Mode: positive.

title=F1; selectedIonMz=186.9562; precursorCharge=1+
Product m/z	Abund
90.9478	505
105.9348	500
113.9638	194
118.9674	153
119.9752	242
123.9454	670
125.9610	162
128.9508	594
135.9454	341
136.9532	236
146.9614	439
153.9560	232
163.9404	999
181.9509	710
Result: Reads as inorganic or metal-containing ion. (p = 0.80). Eluted at 6.6 min.

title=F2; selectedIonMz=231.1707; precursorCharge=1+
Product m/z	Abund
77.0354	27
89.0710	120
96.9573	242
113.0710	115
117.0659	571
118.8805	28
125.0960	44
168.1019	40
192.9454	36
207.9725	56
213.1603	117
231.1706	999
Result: Precursor loses H2O to 213.1603. Peaks explained: 117.0659 C4H9N2O2+, 89.0710 C3H9N2O+. Best ion formula, uncertain: C11H23N2O3+. (p = 0.52). Eluted at 6.7 min.

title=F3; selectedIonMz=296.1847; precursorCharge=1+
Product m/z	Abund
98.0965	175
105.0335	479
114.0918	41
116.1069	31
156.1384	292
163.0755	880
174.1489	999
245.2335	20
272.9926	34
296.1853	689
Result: Ranked ion formulas (unconfirmed): C16H26NO4+ (score 0.77, explains 83%). Under C16H26NO4+: fragment formulas: 174.1489 C9H20NO2+, 163.0755 C10H11O2+, 105.0335 C7H5O+. Eluted at 6.7 min.
